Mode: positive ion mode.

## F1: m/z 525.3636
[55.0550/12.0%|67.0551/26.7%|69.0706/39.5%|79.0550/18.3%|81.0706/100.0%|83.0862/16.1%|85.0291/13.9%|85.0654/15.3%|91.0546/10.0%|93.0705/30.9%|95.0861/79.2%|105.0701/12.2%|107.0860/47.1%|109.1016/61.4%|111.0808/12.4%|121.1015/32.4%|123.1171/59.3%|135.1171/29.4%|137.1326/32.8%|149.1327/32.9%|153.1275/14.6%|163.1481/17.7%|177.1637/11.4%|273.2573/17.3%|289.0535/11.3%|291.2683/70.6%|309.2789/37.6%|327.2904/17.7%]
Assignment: Small ions: 153.1275 C10H17O+, 149.1327 C11H17+, 137.1326 C10H17+, 135.1171 C10H15+, 123.1171 C9H15+, 121.1015 C9H13+, 111.0808 C7H11O+, 109.1016 C8H13+, 107.0860 C8H11+, 105.0701 C8H9+, 95.0861 C7H11+, 93.0705 C7H9+, 91.0546 C7H7+, 85.0654 C5H9O+, 85.0291 C4H5O2+, 83.0862 C6H11+, 81.0706 C6H9+, 79.0550 C6H7+. No formula scored well. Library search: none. Collision energy 27.5.

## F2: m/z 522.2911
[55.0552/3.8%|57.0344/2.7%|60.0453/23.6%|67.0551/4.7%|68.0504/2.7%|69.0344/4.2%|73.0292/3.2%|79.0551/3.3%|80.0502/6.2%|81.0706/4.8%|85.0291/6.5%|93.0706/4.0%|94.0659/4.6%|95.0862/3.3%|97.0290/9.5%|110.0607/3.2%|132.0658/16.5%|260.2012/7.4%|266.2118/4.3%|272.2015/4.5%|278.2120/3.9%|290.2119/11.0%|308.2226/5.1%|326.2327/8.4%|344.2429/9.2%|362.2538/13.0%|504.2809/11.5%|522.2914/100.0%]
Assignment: Ion C24H44NO11+, likely [M+H]+ of C24H43NO11; structure open. Collision energy 27.5.
Peak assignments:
522.2914 C24H44NO11+ precursor
504.2809 C24H42NO10+
362.2538 C18H36NO6+
326.2327 C18H32NO4+
308.2226 C18H30NO3+
278.2120 C17H28NO2+
272.2015 C18H26NO+
266.2118 C16H28NO2+
260.2012 C17H26NO+
132.0658 C5H10NO3+
110.0607 C6H8NO+
97.0290 C5H5O2+
95.0862 C7H11+
94.0659 C6H8N+
93.0706 C7H9+
85.0291 C4H5O2+
81.0706 C6H9+
80.0502 C5H6N+
79.0551 C6H7+
73.0292 C3H5O2+
69.0344 C4H5O+
68.0504 C4H6N+
67.0551 C5H7+
60.0453 C2H6NO+
57.0344 C3H5O+
55.0552 C4H7+

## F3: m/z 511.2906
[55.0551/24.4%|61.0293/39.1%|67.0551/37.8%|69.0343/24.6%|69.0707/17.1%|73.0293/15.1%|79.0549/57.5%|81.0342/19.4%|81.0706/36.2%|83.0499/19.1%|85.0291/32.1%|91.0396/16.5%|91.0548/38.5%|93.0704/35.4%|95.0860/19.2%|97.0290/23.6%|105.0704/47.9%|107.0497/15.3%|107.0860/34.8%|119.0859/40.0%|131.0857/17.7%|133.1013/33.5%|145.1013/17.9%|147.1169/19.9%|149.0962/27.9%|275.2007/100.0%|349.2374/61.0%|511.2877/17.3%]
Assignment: Ion formula probably C27H43O9+. Collision energy 27.5.
Peak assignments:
511.2877 C27H43O9+ precursor
349.2374 C21H33O4+
275.2007 C18H27O2+
149.0962 C10H13O+
147.1169 C11H15+
145.1013 C11H13+
133.1013 C10H13+
131.0857 C10H11+
119.0859 C9H11+
107.0860 C8H11+
107.0497 C7H7O+
105.0704 C8H9+
97.0290 C5H5O2+
95.0860 C7H11+
93.0704 C7H9+
91.0548 C7H7+
91.0396 C3H7O3+
85.0291 C4H5O2+
83.0499 C5H7O+
81.0706 C6H9+
81.0342 C5H5O+
79.0549 C6H7+
73.0293 C3H5O2+
69.0707 C5H9+
69.0343 C4H5O+
67.0551 C5H7+
61.0293 C2H5O2+
55.0551 C4H7+

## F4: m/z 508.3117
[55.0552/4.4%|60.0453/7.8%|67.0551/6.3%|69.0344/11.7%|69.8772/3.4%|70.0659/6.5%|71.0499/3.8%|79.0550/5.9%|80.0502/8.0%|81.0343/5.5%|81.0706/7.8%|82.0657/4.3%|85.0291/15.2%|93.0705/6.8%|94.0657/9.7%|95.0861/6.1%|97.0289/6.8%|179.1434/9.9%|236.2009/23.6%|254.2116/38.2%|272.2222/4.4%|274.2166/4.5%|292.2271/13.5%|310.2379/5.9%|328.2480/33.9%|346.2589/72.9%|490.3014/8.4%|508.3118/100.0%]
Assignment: Tentatively Broussonetine B, O=C(CCCCO)CCCCCCCCC1NC(CO)C(O)C1OC1OC(CO)C(O)C(O)C1O or a related isomer (C24H45NO10, [M+H]+). Likely class: Fatty Acyls. Collision energy 27.5.
Peak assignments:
508.3118 C24H46NO10+ precursor
490.3014 C24H44NO9+
346.2589 C18H36NO5+
310.2379 C18H32NO3+
274.2166 C18H28NO+
272.2222 C15H30NO3+
254.2116 C15H28NO2+
236.2009 C15H26NO+
179.1434 C12H19O+
97.0289 C5H5O2+
95.0861 C7H11+
94.0657 C6H8N+
93.0705 C7H9+
85.0291 C4H5O2+
82.0657 C5H8N+
81.0706 C6H9+
81.0343 C5H5O+
80.0502 C5H6N+
79.0550 C6H7+
71.0499 C4H7O+
70.0659 C4H8N+
69.0344 C4H5O+
67.0551 C5H7+
60.0453 C2H6NO+
55.0552 C4H7+

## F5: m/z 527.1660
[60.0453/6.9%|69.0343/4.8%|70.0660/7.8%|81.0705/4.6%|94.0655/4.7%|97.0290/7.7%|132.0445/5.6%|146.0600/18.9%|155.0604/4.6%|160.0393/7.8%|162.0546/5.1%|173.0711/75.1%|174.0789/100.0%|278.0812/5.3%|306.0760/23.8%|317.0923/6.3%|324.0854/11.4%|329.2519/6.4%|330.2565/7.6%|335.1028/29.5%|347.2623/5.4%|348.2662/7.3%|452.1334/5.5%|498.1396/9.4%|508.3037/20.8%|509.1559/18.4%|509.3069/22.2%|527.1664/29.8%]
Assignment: Mass differences fit H2O to 509.1559. Small ions: 173.0711 C10H9N2O+, 146.0600 C9H8NO+, 132.0445 C8H6NO+, 97.0290 C5H5O2+. No formula scored well. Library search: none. Collision energy 27.5.

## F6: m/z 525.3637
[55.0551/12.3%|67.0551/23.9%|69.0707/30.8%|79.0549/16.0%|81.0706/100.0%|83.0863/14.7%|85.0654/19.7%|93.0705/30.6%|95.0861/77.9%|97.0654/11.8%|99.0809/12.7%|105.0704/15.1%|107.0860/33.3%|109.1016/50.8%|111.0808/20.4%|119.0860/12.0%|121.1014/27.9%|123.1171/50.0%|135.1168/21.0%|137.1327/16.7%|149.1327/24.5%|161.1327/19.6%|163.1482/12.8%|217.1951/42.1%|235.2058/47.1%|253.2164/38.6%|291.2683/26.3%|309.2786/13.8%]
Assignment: Formula candidates: C26H53O10+, score 0.78. If right, neutral C26H52O10, [M+H]+. If C26H53O10+: main product ions: 253.2164 C16H29O2+, 235.2058 C16H27O+, 217.1951 C16H25+, 163.1482 C12H19+, 161.1327 C12H17+, 149.1327 C11H17+, 137.1327 C10H17+, 135.1168 C10H15+, 123.1171 C9H15+, 121.1014 C9H13+, 119.0860 C9H11+, 111.0808 C7H11O+, 109.1016 C8H13+, 107.0860 C8H11+, 105.0704 C8H9+, 99.0809 C6H11O+, 97.0654 C6H9O+, 95.0861 C7H11+, 93.0705 C7H9+, 85.0654 C5H9O+, 83.0863 C6H11+, 81.0706 C6H9+, 79.0549 C6H7+, 69.0707 C5H9+, 67.0551 C5H7+, 55.0551 C4H7+. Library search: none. Collision energy 27.5.

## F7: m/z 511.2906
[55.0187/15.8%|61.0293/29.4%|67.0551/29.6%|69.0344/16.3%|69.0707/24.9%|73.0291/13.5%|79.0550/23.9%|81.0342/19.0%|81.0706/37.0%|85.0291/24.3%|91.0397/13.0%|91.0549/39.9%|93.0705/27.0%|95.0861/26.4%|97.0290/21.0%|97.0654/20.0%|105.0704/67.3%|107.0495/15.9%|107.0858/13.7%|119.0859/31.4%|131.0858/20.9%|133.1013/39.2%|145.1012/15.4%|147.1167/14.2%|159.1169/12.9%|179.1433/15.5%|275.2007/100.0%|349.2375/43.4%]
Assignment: Ion formula probably C27H43O9+. Collision energy 27.5.
Peak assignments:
349.2375 C21H33O4+
275.2007 C18H27O2+
179.1433 C12H19O+
159.1169 C12H15+
147.1167 C11H15+
145.1012 C11H13+
133.1013 C10H13+
131.0858 C10H11+
119.0859 C9H11+
107.0858 C8H11+
107.0495 C7H7O+
105.0704 C8H9+
97.0654 C6H9O+
97.0290 C5H5O2+
95.0861 C7H11+
93.0705 C7H9+
91.0549 C7H7+
91.0397 C3H7O3+
85.0291 C4H5O2+
81.0706 C6H9+
81.0342 C5H5O+
79.0550 C6H7+
73.0291 C3H5O2+
69.0707 C5H9+
69.0344 C4H5O+
67.0551 C5H7+
61.0293 C2H5O2+
55.0187 C3H3O+

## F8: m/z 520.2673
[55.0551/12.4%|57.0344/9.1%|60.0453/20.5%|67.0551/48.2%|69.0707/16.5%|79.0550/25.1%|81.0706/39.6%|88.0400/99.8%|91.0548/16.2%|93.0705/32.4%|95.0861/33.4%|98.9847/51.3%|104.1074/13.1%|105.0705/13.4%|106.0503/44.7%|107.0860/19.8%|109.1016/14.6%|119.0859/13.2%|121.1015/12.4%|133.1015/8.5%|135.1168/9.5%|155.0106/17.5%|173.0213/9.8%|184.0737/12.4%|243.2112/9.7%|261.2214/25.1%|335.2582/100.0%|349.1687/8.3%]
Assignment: Likely the lipid LPS 18:3 (C24H42NO9P, [M+H]+). Collision energy 27.5.
Peak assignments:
335.2582 C21H35O3+
261.2214 C18H29O+
243.2112 C18H27+
184.0737 C5H15NO4P+
173.0213 C3H10O6P+
155.0106 C3H8O5P+
135.1168 C10H15+
133.1015 C10H13+
121.1015 C9H13+
119.0859 C9H11+
109.1016 C8H13+
107.0860 C8H11+
106.0503 C3H8NO3+
105.0705 C8H9+
104.1074 C5H14NO+
98.9847 H4O4P+
95.0861 C7H11+
93.0705 C7H9+
91.0548 C7H7+
88.0400 C3H6NO2+
81.0706 C6H9+
79.0550 C6H7+
69.0707 C5H9+
67.0551 C5H7+
60.0453 C2H6NO+
57.0344 C3H5O+
55.0551 C4H7+

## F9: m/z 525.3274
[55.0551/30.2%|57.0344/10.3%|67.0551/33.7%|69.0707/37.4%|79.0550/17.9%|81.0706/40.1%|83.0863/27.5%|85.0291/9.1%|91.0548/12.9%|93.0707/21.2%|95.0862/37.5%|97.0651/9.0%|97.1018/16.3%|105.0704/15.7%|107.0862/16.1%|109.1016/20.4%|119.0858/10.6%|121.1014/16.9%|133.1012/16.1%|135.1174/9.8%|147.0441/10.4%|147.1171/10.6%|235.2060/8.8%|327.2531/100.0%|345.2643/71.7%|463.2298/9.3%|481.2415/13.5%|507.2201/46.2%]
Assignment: Mass differences fit C6H12O6 to 345.2643. Small ions: 147.1171 C11H15+, 135.1174 C10H15+, 133.1012 C10H13+, 121.1014 C9H13+, 119.0858 C9H11+, 109.1016 C8H13+, 107.0862 C8H11+, 105.0704 C8H9+, 97.1018 C7H13+, 97.0651 C6H9O+, 95.0862 C7H11+, 93.0707 C7H9+, 91.0548 C7H7+, 85.0291 C4H5O2+, 83.0863 C6H11+, 81.0706 C6H9+. No formula scored well. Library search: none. Collision energy 27.5.

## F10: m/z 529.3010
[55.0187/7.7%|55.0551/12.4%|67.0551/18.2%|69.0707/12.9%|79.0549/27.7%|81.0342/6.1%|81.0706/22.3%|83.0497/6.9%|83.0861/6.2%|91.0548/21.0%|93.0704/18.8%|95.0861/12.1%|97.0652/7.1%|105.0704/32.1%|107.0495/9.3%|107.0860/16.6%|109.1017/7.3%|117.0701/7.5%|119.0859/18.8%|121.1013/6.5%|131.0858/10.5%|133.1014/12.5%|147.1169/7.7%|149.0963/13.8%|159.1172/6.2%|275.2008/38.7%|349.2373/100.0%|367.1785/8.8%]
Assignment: Ion C27H45O10+, likely [M+H]+ of C27H44O10; structure open. Likely class: Fatty Acyls. Collision energy 27.5.
Peak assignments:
349.2373 C21H33O4+
275.2008 C18H27O2+
159.1172 C12H15+
149.0963 C10H13O+
147.1169 C11H15+
133.1014 C10H13+
131.0858 C10H11+
121.1013 C9H13+
119.0859 C9H11+
117.0701 C9H9+
109.1017 C8H13+
107.0860 C8H11+
107.0495 C7H7O+
105.0704 C8H9+
97.0652 C6H9O+
95.0861 C7H11+
93.0704 C7H9+
91.0548 C7H7+
83.0861 C6H11+
83.0497 C5H7O+
81.0706 C6H9+
81.0342 C5H5O+
79.0549 C6H7+
69.0707 C5H9+
67.0551 C5H7+
55.0551 C4H7+
55.0187 C3H3O+

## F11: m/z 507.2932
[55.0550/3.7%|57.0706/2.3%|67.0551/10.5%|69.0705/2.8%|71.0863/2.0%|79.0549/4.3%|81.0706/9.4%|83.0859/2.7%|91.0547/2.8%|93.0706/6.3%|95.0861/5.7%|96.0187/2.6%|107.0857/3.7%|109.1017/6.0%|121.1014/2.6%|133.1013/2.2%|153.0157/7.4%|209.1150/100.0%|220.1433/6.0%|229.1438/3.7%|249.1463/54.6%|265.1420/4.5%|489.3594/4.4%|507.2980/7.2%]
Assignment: Small ions: 109.1017 C8H13+, 95.0861 C7H11+, 93.0706 C7H9+, 81.0706 C6H9+. Formula candidates: C26H44NaO8+, score 0.28. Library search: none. Collision energy 27.5.

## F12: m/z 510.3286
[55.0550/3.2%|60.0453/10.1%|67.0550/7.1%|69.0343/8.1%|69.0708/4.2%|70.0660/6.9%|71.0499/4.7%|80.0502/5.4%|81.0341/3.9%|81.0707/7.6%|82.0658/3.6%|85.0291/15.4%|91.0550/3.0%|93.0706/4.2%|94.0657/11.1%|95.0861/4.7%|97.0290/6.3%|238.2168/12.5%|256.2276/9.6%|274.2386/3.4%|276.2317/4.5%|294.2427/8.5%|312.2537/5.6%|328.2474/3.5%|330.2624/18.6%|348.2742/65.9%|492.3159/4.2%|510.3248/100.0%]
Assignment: Small ions: 97.0290 C5H5O2+, 95.0861 C7H11+, 94.0657 C6H8N+, 93.0706 C7H9+, 85.0291 C4H5O2+, 82.0658 C5H8N+, 81.0341 C5H5O+, 80.0502 C5H6N+. No formula scored well. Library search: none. Collision energy 27.5.

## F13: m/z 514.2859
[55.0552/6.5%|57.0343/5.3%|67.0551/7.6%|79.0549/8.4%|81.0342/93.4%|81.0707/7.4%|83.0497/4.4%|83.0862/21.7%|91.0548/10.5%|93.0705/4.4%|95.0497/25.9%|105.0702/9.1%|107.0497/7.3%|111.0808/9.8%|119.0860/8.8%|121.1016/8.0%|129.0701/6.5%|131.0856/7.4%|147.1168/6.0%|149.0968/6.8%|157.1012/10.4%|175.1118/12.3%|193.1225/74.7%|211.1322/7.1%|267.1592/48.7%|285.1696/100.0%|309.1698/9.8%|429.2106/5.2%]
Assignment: Ion C22H44NO12+, likely [M+NH4]+ of C22H40O12; structure open. Collision energy 27.5.
Peak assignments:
267.1592 C15H23O4+
193.1225 C12H17O2+
175.1118 C12H15O+
157.1012 C12H13+
149.0968 C10H13O+
147.1168 C11H15+
131.0856 C10H11+
129.0701 C10H9+
121.1016 C9H13+
119.0860 C9H11+
111.0808 C7H11O+
107.0497 C7H7O+
105.0702 C8H9+
95.0497 C6H7O+
93.0705 C7H9+
91.0548 C7H7+
83.0862 C6H11+
83.0497 C5H7O+
81.0707 C6H9+
81.0342 C5H5O+
79.0549 C6H7+
67.0551 C5H7+
57.0343 C3H5O+
55.0552 C4H7+

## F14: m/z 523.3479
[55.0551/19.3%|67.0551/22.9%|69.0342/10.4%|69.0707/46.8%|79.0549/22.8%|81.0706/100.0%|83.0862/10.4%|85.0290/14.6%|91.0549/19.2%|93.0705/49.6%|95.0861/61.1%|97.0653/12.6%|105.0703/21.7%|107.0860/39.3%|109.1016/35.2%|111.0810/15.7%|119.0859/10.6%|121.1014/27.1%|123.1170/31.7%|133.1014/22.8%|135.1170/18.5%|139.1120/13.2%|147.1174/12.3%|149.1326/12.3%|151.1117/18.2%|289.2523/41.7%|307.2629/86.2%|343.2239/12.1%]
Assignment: Small ions: 151.1117 C10H15O+, 149.1326 C11H17+, 147.1174 C11H15+, 139.1120 C9H15O+, 135.1170 C10H15+, 133.1014 C10H13+, 123.1170 C9H15+, 121.1014 C9H13+, 119.0859 C9H11+, 111.0810 C7H11O+, 109.1016 C8H13+, 107.0860 C8H11+, 105.0703 C8H9+, 97.0653 C6H9O+, 95.0861 C7H11+, 93.0705 C7H9+, 91.0549 C7H7+, 85.0290 C4H5O2+, 83.0862 C6H11+, 81.0706 C6H9+, 79.0549 C6H7+, 69.0342 C4H5O+. Possible markers: 91.0549 (benzyl or tropylium). No formula scored well. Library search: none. Collision energy 27.5.

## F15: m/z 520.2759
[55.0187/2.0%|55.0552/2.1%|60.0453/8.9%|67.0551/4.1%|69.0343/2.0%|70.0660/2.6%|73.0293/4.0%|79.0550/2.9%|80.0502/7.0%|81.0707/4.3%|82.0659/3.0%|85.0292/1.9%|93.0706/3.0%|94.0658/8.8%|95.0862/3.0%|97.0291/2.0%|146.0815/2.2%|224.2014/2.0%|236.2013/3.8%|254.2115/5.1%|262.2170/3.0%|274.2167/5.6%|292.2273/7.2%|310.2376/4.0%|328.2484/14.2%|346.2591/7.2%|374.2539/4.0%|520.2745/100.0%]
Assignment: Small ions: 146.0815 C6H12NO3+, 97.0291 C5H5O2+, 95.0862 C7H11+, 94.0658 C6H8N+, 93.0706 C7H9+. No formula scored well. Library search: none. Collision energy 27.5.

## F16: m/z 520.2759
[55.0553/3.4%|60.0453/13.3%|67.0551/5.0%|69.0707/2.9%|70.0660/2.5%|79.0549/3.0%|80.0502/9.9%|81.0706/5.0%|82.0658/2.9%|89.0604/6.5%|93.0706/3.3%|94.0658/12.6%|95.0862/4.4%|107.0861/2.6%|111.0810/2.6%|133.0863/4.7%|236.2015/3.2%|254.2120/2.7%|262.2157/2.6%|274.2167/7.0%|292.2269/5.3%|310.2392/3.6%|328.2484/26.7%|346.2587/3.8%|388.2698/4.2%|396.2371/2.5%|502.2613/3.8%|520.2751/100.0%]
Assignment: Small ions: 133.0863 C6H13O3+, 111.0810 C7H11O+, 107.0861 C8H11+, 95.0862 C7H11+, 94.0658 C6H8N+, 93.0706 C7H9+, 89.0604 C4H9O2+, 82.0658 C5H8N+, 81.0706 C6H9+, 80.0502 C5H6N+, 79.0549 C6H7+. Possible markers: 133.0863 (polyethylene glycol unit), 89.0604 (polyethylene glycol unit). No formula scored well. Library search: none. Collision energy 27.5.

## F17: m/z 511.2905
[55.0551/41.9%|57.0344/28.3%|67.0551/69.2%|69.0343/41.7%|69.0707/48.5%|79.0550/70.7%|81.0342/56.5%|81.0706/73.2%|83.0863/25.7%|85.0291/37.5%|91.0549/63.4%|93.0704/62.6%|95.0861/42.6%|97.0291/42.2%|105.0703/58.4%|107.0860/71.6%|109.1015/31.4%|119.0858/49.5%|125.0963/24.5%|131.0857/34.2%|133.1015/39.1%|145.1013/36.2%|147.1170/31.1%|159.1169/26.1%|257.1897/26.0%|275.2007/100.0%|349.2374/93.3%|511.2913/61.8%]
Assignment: Ion formula probably C27H43O9+. Collision energy 27.5.
Peak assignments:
511.2913 C27H43O9+ precursor
349.2374 C21H33O4+
275.2007 C18H27O2+
159.1169 C12H15+
147.1170 C11H15+
145.1013 C11H13+
133.1015 C10H13+
131.0857 C10H11+
125.0963 C8H13O+
119.0858 C9H11+
109.1015 C8H13+
107.0860 C8H11+
105.0703 C8H9+
97.0291 C5H5O2+
95.0861 C7H11+
93.0704 C7H9+
91.0549 C7H7+
85.0291 C4H5O2+
83.0863 C6H11+
81.0706 C6H9+
81.0342 C5H5O+
79.0550 C6H7+
69.0707 C5H9+
69.0343 C4H5O+
67.0551 C5H7+
57.0344 C3H5O+
55.0551 C4H7+

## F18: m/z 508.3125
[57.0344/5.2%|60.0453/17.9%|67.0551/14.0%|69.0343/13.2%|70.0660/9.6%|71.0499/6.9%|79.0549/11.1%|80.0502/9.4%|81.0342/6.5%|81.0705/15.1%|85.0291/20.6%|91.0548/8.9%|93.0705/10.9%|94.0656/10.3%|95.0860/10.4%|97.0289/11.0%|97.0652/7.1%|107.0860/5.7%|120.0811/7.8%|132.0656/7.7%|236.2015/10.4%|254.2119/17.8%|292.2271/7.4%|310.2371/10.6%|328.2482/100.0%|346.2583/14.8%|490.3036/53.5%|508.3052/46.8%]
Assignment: Ion C24H46NO10+, likely [M+H]+ of C24H45NO10; structure open. Likely class: Fatty Acyls. Collision energy 27.5.
Peak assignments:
490.3036 C24H44NO9+
254.2119 C15H28NO2+
236.2015 C15H26NO+
132.0656 C5H10NO3+
120.0811 C8H10N+
107.0860 C8H11+
97.0652 C6H9O+
97.0289 C5H5O2+
95.0860 C7H11+
94.0656 C6H8N+
93.0705 C7H9+
91.0548 C7H7+
85.0291 C4H5O2+
81.0705 C6H9+
81.0342 C5H5O+
80.0502 C5H6N+
79.0549 C6H7+
71.0499 C4H7O+
70.0660 C4H8N+
69.0343 C4H5O+
67.0551 C5H7+
60.0453 C2H6NO+
57.0344 C3H5O+

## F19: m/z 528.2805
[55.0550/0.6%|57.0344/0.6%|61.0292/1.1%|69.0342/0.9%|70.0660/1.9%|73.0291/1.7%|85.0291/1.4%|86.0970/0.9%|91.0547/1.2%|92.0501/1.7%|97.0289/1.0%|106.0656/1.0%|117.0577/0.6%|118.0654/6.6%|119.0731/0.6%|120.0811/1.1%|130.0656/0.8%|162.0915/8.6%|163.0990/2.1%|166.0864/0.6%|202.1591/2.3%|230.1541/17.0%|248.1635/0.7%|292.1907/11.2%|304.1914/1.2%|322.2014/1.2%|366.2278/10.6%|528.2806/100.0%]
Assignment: Ion formula probably C26H42NO10+. Collision energy 27.5.
Peak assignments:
528.2806 C26H42NO10+ precursor
366.2278 C20H32NO5+
322.2014 C18H28NO4+
304.1914 C18H26NO3+
292.1907 C17H26NO3+
230.1541 C15H20NO+
202.1591 C14H20N+
163.0990 C10H13NO+•
162.0915 C10H12NO+
130.0656 C9H8N+
120.0811 C8H10N+
118.0654 C8H8N+
106.0656 C7H8N+
97.0289 C5H5O2+
92.0501 C6H6N+
91.0547 C7H7+
86.0970 C5H12N+
85.0291 C4H5O2+
73.0291 C3H5O2+
70.0660 C4H8N+
69.0342 C4H5O+
61.0292 C2H5O2+

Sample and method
Study organism: Broussonetia papyrifera
Instrument: Q Exactive
Project: Reference metabolome of Broussonetia papyrifera, several tissues, redundant spectra removed
